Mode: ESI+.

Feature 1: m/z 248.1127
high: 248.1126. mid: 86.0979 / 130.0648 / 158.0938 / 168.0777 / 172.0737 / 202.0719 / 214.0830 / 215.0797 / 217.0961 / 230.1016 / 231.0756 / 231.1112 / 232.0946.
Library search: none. Candidate ion formulas, none certain: C10H18NO6+ (score 0.77, explains 56%). Top candidate: [M+H]+ of C10H17NO6. Under C10H18NO6+: assigned ions: 230.1016 C10H16NO5+, 202.0719 C8H12NO5+, 130.0648 C9H8N+. Mass differences fit H2O to 230.1016, C2H6O to 202.0719. Observed at 108 s.

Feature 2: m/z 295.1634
high: 86.0977 / 136.0609 [C4H10NO4+ (C11H13N lost)]. mid: 120.0807 [C8H10N+ (C7H13NO4 lost)] / 164.0931 / 182.0817 [C9H12NO3+ (C6H11NO lost)] / 208.0613 [C10H10NO4+ (C5H13N lost)] / 277.1169 / 295.1650 [C15H23N2O4+ precursor]. low: 177.1042.
C15H23N2O4+; most likely C15H22N2O4 as [M+H]+. No structure assigned. This scan alone may not settle the call. Estimated probability 0.78. Observed at 110 s.

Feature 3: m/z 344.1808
high: 86.0976 [C5H12N+] / 114.0544 [C5H8NO2+] / 116.0712 [C5H10NO2+] / 181.0958 [C9H13N2O2+ (C6H13NO4 lost)] / 200.1393 [C9H18N3O2+ (C6H8O4 lost)] / 209.0903 [C10H13N2O3+ (C5H13NO3 lost)] / 214.1160 / 215.1369 [C10H19N2O3+ (C5H7NO3 lost)] / 228.1333 [C10H18N3O3+ (C5H8O3 lost)] / 229.1556 [C11H21N2O3+ (C4H5NO3 lost)] / 308.1608 [C15H22N3O4+ (2 H2O lost)] / 326.1721 [C15H24N3O5+ (H2O lost)] / 342.2012 / 344.1811 [C15H26N3O6+ precursor].
C15H26N3O6+; most likely C15H25N3O6 as [M+H]+. No structure assigned. Estimated probability 0.76. Observed at 122 s.

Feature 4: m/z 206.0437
high: 178.0497 [C9H8NO3+ (CO lost)] / 206.0436 [C10H8NO4+ precursor]. mid: 132.0455 [C8H6NO+ (C2H2O3 lost)] / 146.0590 / 160.0391 [C9H6NO2+ (CH2O2 lost)] / 188.0696. low: 117.0625 / 118.0629 / 154.0944 / 171.0586 / 183.1172 / 188.0364 / 189.0192 / 189.0735.
C10H8NO4+; most likely C10H7NO4 as [M+H]+. No structure assigned. Estimated probability 0.90. Observed at 112 s.
Candidates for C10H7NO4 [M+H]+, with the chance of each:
  xanthurenic acid, O=C(O)c1cc(O)c2cccc(O)c2n1, p=26%
  other, p=74%

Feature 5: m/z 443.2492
high: 443.2497 [C20H35N4O7+ precursor]. mid: 116.0711 [C5H10NO2+] / 154.1217 [C9H16NO+] / 181.1326 [C10H17N2O+] / 199.1422 [C10H19N2O2+] / 201.1216 [C9H17N2O3+] / 227.1002 / 282.1815 [C14H24N3O3+ (C6H11NO4 lost)] / 328.1818 / 426.2238 [C20H32N3O7+ (NH3 lost)] / 441.2488. low: 229.1165 [C10H17N2O4+] / 230.1101 / 440.2479.
C20H35N4O7+; most likely C20H34N4O7 as [M+H]+. No structure assigned. Estimated probability 0.79. Observed at 114 s.

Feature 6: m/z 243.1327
high: 86.0973 [C5H12N+ (C6H7NO4 lost)] / 98.0602 [C5H8NO+ (C6H11NO3 lost)] / 126.0553 [C6H8NO2+ (C5H11NO2 lost)] / 197.1269 [C10H17N2O2+ (CH2O2 lost)] / 225.1233 [C11H17N2O3+ (H2O lost)] / 243.1343 [C11H19N2O4+ precursor]. mid: 84.0474 / 102.0887 / 142.0657 [C10H8N+ (CH11NO4 lost)] / 198.1237 / 215.1407 / 218.0758 / 224.0953 / 227.1378.
C11H19N2O4+; most likely C11H18N2O4 as [M+H]+. No structure assigned. Likely class: Carboxylic acids and derivatives. Estimated probability 0.76. Observed at 119 s.

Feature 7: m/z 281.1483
high: 136.0721 / 281.1497 [C14H21N2O4+ precursor]. mid: 86.0963 [C5H12N+ (C9H9NO4 lost)] / 116.0710 [C5H10NO2+ (C9H11NO2 lost)] / 117.0750 / 119.0373 / 120.0807 [C8H10N+ (C6H11NO4 lost)] / 137.0786 / 185.1253 / 200.0671 / 221.0912 [C11H13N2O3+ (C3H8O lost)] / 263.1024 / 264.1242 [C14H18NO4+ (NH3 lost)] / 279.1341.
C14H21N2O4+; most likely C14H20N2O4 as [M+H]+. No structure assigned. Likely class: Carboxylic acids and derivatives. Estimated probability 0.83. Observed at 100 s.
Candidates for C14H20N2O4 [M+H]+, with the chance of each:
  Tyrosyl-Valine, CC(C)C(NC(=O)C(N)Cc1ccc(O)cc1)C(=O)O, p=10%
  CCCC(NC(=O)C(N)Cc1ccc(O)cc1)C(=O)O (in silico), p=5%
  other, p=85%

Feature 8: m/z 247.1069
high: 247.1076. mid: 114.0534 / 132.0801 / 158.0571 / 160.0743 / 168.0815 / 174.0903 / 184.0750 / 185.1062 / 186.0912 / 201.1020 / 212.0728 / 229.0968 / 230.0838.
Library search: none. No confident formula. Mass differences fit H2O to 229.0968, CH2O2 to 201.1020. Observed at 117 s.

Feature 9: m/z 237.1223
high: 120.0812 / 142.0849 / 166.0856 / 190.0890 / 237.1198. mid: 84.0446 / 86.0973 / 114.0560 / 116.0720 / 147.1145 / 149.0560 / 167.0885 / 191.1159 / 192.0899.
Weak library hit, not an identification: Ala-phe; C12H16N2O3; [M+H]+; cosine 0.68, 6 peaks. Candidate ion formulas, none certain: C12H17N2O3+ (score 0.92, explains 54%). Top candidate: [M+H]+ of C12H16N2O3. Under C12H17N2O3+: fragments: 166.0856 C9H12NO2+, 142.0849 C7H12NO2+, 120.0812 C8H10N+, 114.0560 C5H8NO2+, 86.0973 C5H12N+, 84.0446 C4H6NO+. Mass differences fit CH2O2 to 191.1159. Observed at 101 s.

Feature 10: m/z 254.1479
high: 123.0544 [C6H7N2O+ (C6H13NO2 lost)] / 254.1488 [C12H20N3O3+ precursor]. mid: 116.0702 [C5H10NO2+ (C7H10N2O lost)] / 129.1029 [C6H13N2O+ (C6H7NO2 lost)]. low: 86.0977 / 120.0835 / 124.0605 / 132.1015 [C6H14NO2+ (C6H6N2O lost)] / 141.0657 [C6H9N2O2+ (C6H11NO lost)] / 156.0776 / 192.0728 / 207.1097 / 238.1061.
C12H20N3O3+; most likely C12H19N3O3 as [M+H]+. No structure assigned. Likely class: Carboxylic acids and derivatives. This scan alone may not settle the call. Estimated probability 0.77. Observed at 115 s.

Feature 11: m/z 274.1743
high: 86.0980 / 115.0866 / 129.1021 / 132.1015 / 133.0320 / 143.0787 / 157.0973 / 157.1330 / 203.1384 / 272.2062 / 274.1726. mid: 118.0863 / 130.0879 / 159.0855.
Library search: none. No confident formula. Small ions: 118.0863 C5H12NO2+, 115.0866 C5H11N2O+. Observed at 105 s.

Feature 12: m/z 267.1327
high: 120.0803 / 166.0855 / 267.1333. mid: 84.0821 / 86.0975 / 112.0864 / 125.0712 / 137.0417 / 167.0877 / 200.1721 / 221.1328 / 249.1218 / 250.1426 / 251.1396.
[M+H]+ of C13H18N2O4; a weak lead is H-Thr-Phe-OH, CC(O)C(N)C(=O)NC(Cc1ccccc1)C(=O)O or something close to it. Observed at 109 s.

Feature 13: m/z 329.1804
high: 116.0707 [C5H10NO2+] / 141.1036 / 186.1230 [C8H16N3O2+ (C6H9NO3 lost)] / 214.1185 [C9H16N3O3+ (C5H9NO2 lost)] / 310.1248. mid: 86.0976 [C5H12N+] / 127.0871 [C6H11N2O+] / 169.0980 [C8H13N2O2+ (C6H12N2O3 lost)] / 187.1277 / 215.1292 / 282.1379 / 312.1567 [C14H22N3O5+ (NH3 lost)] / 313.1859 / 329.1821 [C14H25N4O5+ precursor].
[M+H]+ of C14H24N4O5; a weak lead is Asn-Val-Pro, CC(C)C(NC(=O)C(N)CC(N)=O)C(=O)N1CCCC1C(=O)O or something close to it. Estimated probability 0.50. Observed at 99 s.
Candidates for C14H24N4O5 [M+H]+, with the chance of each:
  Asn-Val-Pro, CC(C)C(NC(=O)C(N)CC(N)=O)C(=O)N1CCCC1C(=O)O, p=43%
  other, p=57%

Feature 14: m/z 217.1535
high: 118.0863 [C5H12NO2+ (C5H9NO lost)] / 217.1541 [C10H21N2O3+ precursor]. mid: 86.0977 / 100.0740 / 101.0601 [C5H9O2+ (C5H12N2O lost)] / 102.0557 [C4H8NO2+ (C6H13NO lost)] / 112.0871 / 119.0866 [C9H11+ (CH10N2O3 lost)] / 120.0803 [C8H10N+ (C2H11NO3 lost)] / 121.0615 [C3H9N2O3+ (C7H12 lost)] / 126.0872 / 142.0952 / 172.1326 [C9H18NO2+ (CH3NO lost)] / 173.1284 [C8H17N2O2+ (C2H4O lost)].
Ion formula probably C10H21N2O3+. Estimated probability 0.59. Observed at 101 s.

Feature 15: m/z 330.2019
high: 86.0995 / 116.0709 [C5H10NO2+] / 171.1128 [C8H15N2O2+ (C7H13NO3 lost)] / 187.1427 [C9H19N2O2+ (C6H9NO3 lost)] / 213.1583 [C11H21N2O2+ (C4H7NO3 lost)] / 229.1525 [C11H21N2O3+ (C4H7NO2 lost)] / 328.2247 / 330.2007 [C15H28N3O5+ precursor]. mid: 129.1015 [C6H13N2O+] / 185.1664 / 199.1061 [C9H15N2O3+ (C6H13NO2 lost)] / 201.0971 / 215.1382 [C10H19N2O3+ (C5H9NO2 lost)] / 328.1848.
Ion formula probably C15H28N3O5+. Likely class: Carboxylic acids and derivatives. Estimated probability 0.87. Observed at 120 s.
Candidates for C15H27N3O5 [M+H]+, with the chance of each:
  Ile-Thr-Pro, CCC(C)C(N)C(=O)NC(C(=O)N1CCCC1C(=O)O)C(C)O, p=10%
  Thr-Ile-Pro, CCC(C)C(NC(=O)C(N)C(C)O)C(=O)N1CCCC1C(=O)O, p=9%
  Thr-Leu-Pro, CC(C)CC(NC(=O)C(N)C(C)O)C(=O)N1CCCC1C(=O)O, p=7%
  CC(C)CC(NC(=O)C(N)CCO)C(=O)N1CCCC1C(=O)O (in silico), p=3%
  CCC(C)C(NC(=O)C(N)CCO)C(=O)N1CCCC1C(=O)O (in silico), p=3%
  other, p=68%

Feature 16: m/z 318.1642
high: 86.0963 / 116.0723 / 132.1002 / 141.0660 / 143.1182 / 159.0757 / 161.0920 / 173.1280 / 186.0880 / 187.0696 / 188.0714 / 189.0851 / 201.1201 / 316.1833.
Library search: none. No confident formula. Small ions: 86.0963 C5H12N+. Observed at 106 s.

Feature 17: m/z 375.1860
high: 84.0824 / 147.0750 [C5H11N2O3+] / 188.0698 [C11H10NO2+ (C4H17N3O5 lost)] / 199.0708 [C8H11N2O4+ (C7H16N2O3 lost)] / 215.1392 [C10H19N2O3+ (C5H8N2O4 lost)] / 216.0967 [C8H14N3O4+ (C7H13NO3 lost)] / 226.0787 / 244.0921 [C9H14N3O5+ (C6H13NO2 lost)] / 341.1348 / 357.1734 [C15H25N4O6+ (H2O lost)] / 358.1581 [C15H24N3O7+ (NH3 lost)] / 375.1888 [C15H27N4O7+ precursor]. mid: 171.0751 [C7H11N2O3+] / 243.1326 [C11H19N2O4+ (C4H8N2O3 lost)].
Ion formula probably C15H27N4O7+. Estimated probability 0.82. Observed at 106 s.

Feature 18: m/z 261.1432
high: 84.0458 / 86.0971 [C5H12N+ (C6H9NO5 lost)] / 129.0666 [C5H9N2O2+ (C6H12O3 lost)] / 132.1017 [C6H14NO2+ (C5H7NO3 lost)] / 189.1213 / 198.1102 / 242.1487 / 261.1428 [C11H21N2O5+ precursor]. mid: 101.0722 / 110.0727 / 116.0717 [C5H10NO2+ (C6H11NO3 lost)] / 130.0495 [C5H8NO3+ (C6H13NO2 lost)] / 143.1154 / 243.1349 [C11H19N2O4+ (H2O lost)].
[M+H]+ of C11H20N2O5; a weak lead is gamma-Glutamylleucine, CC(C)CC(NC(=O)CCC(N)C(=O)O)C(=O)O or something close to it. Likely class: Carboxylic acids and derivatives. This scan alone may not settle the call. Estimated probability 0.69. Observed at 106 s.
Candidates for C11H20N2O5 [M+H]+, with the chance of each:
  gamma-Glutamylleucine, CC(C)CC(NC(=O)CCC(N)C(=O)O)C(=O)O, p=45%
  gamma-Glu-Ile, CCC(C)C(NC(=O)CCC(N)C(=O)O)C(=O)O, p=15%
  2-[[(4S)-4-amino-4-carboxybutanoyl]amino]hexanoic acid, CCCCC(NC(=O)CCC(N)C(=O)O)C(=O)O, p=6%
  other, p=34%

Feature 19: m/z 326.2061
high: 116.0712 [C5H10NO2+] / 183.1500 [C10H19N2O+ (C6H9NO3 lost)] / 211.1449 [C11H19N2O2+ (C5H9NO2 lost)] / 326.2055 [C16H28N3O4+ precursor]. mid: 84.0826 / 86.1004 / 110.0704 [C5H8N3+] / 185.1656 [C10H21N2O+ (C6H7NO3 lost)] / 212.1471 / 213.1209 / 213.1620 / 241.1193 [C11H17N2O4+ (C5H11N lost)] / 324.1617 / 324.1917.
C16H28N3O4+; most likely C16H27N3O4 as [M+H]+. No structure assigned. Estimated probability 0.81. Observed at 121 s.
Candidates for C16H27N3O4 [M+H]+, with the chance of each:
  Ile-Pro-Pro, CCC(C)C(N)C(=O)N1CCCC1C(=O)N1CCCC1C(=O)O, p=19%
  Leu-Pro-Pro, CC(C)CC(N)C(=O)N1CCCC1C(=O)N1CCCC1C(=O)O, p=10%
  Pro-Leu-Pro, CC(C)CC(NC(=O)C1CCCN1)C(=O)N1CCCC1C(=O)O, p=9%
  Pro-Ile-Pro, CCC(C)C(NC(=O)C1CCCN1)C(=O)N1CCCC1C(=O)O, p=8%
  other, p=54%

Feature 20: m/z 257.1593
high: 133.0314 / 198.1101 / 257.1595 [C11H21N4O3+ precursor]. mid: 86.0984 / 116.0714 [C5H10NO2+ (C6H11N3O lost)] / 197.1273 [C10H17N2O2+ (CH4N2O lost)] / 211.1054. low: 87.0256 / 100.0766 [C5H10NO+ (C6H11N3O2 lost)] / 112.0420 / 126.0533 / 142.0954 / 241.1165 / 242.1479.
Ion formula probably C11H21N4O3+. This scan alone may not settle the call. Estimated probability 0.55. Observed at 101 s.

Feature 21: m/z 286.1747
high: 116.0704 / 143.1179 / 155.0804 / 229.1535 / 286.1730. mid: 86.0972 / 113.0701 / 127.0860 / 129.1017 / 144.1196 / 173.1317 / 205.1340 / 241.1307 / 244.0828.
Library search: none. Candidate ion formulas, none certain: C13H24N3O4+ (score 0.77, explains 72%). Top candidate: [M+H]+ of C13H23N3O4. Under C13H24N3O4+: peaks explained: 229.1535 C11H21N2O3+, 205.1340 C12H17N2O+, 155.0804 C7H11N2O2+, 143.1179 C7H15N2O+, 129.1017 C6H13N2O+, 127.0860 C6H11N2O+, 116.0704 C5H10NO2+, 113.0701 C5H9N2O+, 86.0972 C5H12N+. Observed at 117 s.

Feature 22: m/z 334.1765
high: 86.0972 [C5H12N+] / 173.0925 [C7H13N2O3+ (C10H11NO lost)] / 175.0860 [C10H11N2O+ (C7H13NO3 lost)] / 201.0849 / 203.1021 [C8H15N2O4+ (C9H9N lost)] / 221.0902 [C11H13N2O3+ (C6H11NO lost)] / 334.1757 [C17H24N3O4+ precursor]. mid: 102.0567 / 130.0654 [C9H8N+] / 130.0869 [C6H12NO2+] / 132.1016 [C6H14NO2+] / 158.0599 [C10H8NO+ (C7H16N2O3 lost)] / 159.0899 / 188.0685.
C17H24N3O4+; most likely C17H23N3O4 as [M+H]+. No structure assigned. This scan alone may not settle the call. Estimated probability 0.84. Observed at 110 s.

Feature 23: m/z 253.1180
high: 120.0802 [C8H10N+ (C4H7NO4 lost)] / 166.0857 [C9H12NO2+ (C3H5NO2 lost)] / 253.1172 [C12H17N2O4+ precursor]. mid: 84.0448 [C4H6NO+ (C8H11NO3 lost)] / 84.0827 / 86.0985 / 104.0520 / 121.0827 / 167.0910 / 193.1005 / 207.1098 / 234.1276 / 235.1071 [C12H15N2O3+ (H2O lost)] / 237.1287.
[M+H]+ of C12H16N2O4; a weak lead is Ser-phe, NC(CO)C(=O)NC(Cc1ccccc1)C(=O)O or something close to it. This scan alone may not settle the call. Estimated probability 0.54. Observed at 102 s.
Candidates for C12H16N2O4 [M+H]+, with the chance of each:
  Ser-phe, NC(CO)C(=O)NC(Cc1ccccc1)C(=O)O, p=19%
  other, p=81%

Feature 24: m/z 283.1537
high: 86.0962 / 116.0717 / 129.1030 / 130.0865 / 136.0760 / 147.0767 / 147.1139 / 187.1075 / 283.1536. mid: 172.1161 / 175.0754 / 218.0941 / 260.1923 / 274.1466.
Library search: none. No confident formula. Small ions: 129.1030 C6H13N2O+, 116.0717 C5H10NO2+, 86.0962 C5H12N+. Observed at 105 s.

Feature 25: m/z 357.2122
high: 86.0982 / 116.0718 / 129.1054 / 147.0754 [C5H11N2O3+] / 211.1443 [C11H19N2O2+ (C5H10N2O3 lost)] / 244.1299 [C10H18N3O4+ (C6H11NO lost)] / 339.2018 [C16H27N4O4+ (H2O lost)] / 340.1823 / 355.1803 / 357.2122 [C16H29N4O5+ precursor]. mid: 181.0957 [C9H13N2O2+ (C7H16N2O3 lost)] / 200.1277 [C10H18NO3+ (C6H11N3O2 lost)] / 209.0927 [C10H13N2O3+ (C6H16N2O2 lost)] / 229.1540 [C11H21N2O3+ (C5H8N2O2 lost)].
Ion formula probably C16H29N4O5+. Estimated probability 0.81. Observed at 111 s.

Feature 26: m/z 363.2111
high: 110.0714 / 116.0712 [C5H10NO2+] / 140.1054 / 186.1110 [C9H16NO3+ (C7H15NO4 lost)] / 214.1040 / 214.1425 [C11H20NO3+ (C5H11NO4 lost)] / 232.1180 [C10H18NO5+ (C6H13NO2 lost)] / 309.1802 [C16H25N2O4+ (3 H2O lost)] / 310.1822 / 327.1950 / 361.1921 / 363.2115 [C16H31N2O7+ precursor]. mid: 86.0971 [C5H12N+] / 150.0904 [C9H12NO+].
Ion formula probably C16H31N2O7+. This scan alone may not settle the call. Estimated probability 0.72. Observed at 120 s.

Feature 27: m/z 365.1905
high: 110.0721 / 150.0898 [C9H12NO+] / 186.1114 [C9H16NO3+ (C6H13NO5 lost)] / 214.1433 [C11H20NO3+ (C4H9NO5 lost)] / 229.1547 [C11H21N2O3+ (C4H8O5 lost)] / 245.1500 [C11H21N2O4+ (C4H8O4 lost)] / 309.1795 / 327.1878 / 345.2003 / 363.2119 / 365.1885 [C15H29N2O8+ precursor]. mid: 120.0790 / 132.1015 [C6H14NO2+] / 203.1359.
Ion formula probably C15H29N2O8+. This spectrum alone may not be enough to confirm it. Estimated probability 0.60. Observed at 118 s.

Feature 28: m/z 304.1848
high: 86.0975 [C5H12N+] / 129.1014 [C6H13N2O+ (C7H13NO4 lost)] / 145.0970 [C6H13N2O2+ (C7H13NO3 lost)] / 150.0584 / 173.0917 [C7H13N2O3+ (C6H13NO2 lost)] / 187.1078 [C8H15N2O3+ (C5H11NO2 lost)] / 233.1481 [C10H21N2O4+ (C3H5NO lost)] / 304.1849 [C13H26N3O5+ precursor]. mid: 132.1012 [C6H14NO2+ (C7H12N2O3 lost)] / 159.1106 / 185.1627 / 213.1546 / 227.1735 [C12H23N2O2+ (CH3NO3 lost)] / 286.1768 [C13H24N3O4+ (H2O lost)].
C13H26N3O5+; most likely C13H25N3O5 as [M+H]+. No structure assigned. Estimated probability 0.90. Observed at 110 s.

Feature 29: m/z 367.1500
high: 110.0712 / 120.0803 [C8H10N+] / 146.0598 [C9H8NO+] / 188.0703 [C11H10NO2+ (C6H13NO5 lost)] / 223.1535 / 229.0952 [C13H13N2O2+ (C4H10O5 lost)] / 251.1490 / 332.1125 [C17H18NO6+ (H2O + NH3 lost)] / 349.1387 [C17H21N2O6+ (H2O lost)] / 367.1462 [C17H23N2O7+ precursor]. mid: 86.0977 / 138.0638 / 202.0857 [C12H12NO2+ (C5H11NO5 lost)] / 365.1820.
[M+H]+ of C17H22N2O7; a weak lead is 1-beta-D-Glucopyranosyl-L-tryptophan, NC(Cc1cn(C2OC(CO)C(O)C(O)C2O)c2ccccc12)C(=O)O or something close to it. This scan alone may not settle the call. Estimated probability 0.63. Observed at 107 s.
Candidates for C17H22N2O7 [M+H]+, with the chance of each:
  1-beta-D-Glucopyranosyl-L-tryptophan, NC(Cc1cn(C2OC(CO)C(O)C(O)C2O)c2ccccc12)C(=O)O, p=15%
  Tryptophan 2-C-mannoside, NC(Cc1c(C2OC(CO)C(O)C(O)C2O)[nH]c2ccccc12)C(=O)O, p=3%
  other, p=82%

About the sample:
Source: Mus musculus
Mass spectrometer: maXis
This injection: method: reverse phase C18, ESI positive, maXis Impact HD; material: feces; health: NASH driven HCC, TGFbrko; strain: FVB; treatment: high-fat diet; antibiotics: none; time: 5 months; extract: ethanol-water (9:1)
Dataset: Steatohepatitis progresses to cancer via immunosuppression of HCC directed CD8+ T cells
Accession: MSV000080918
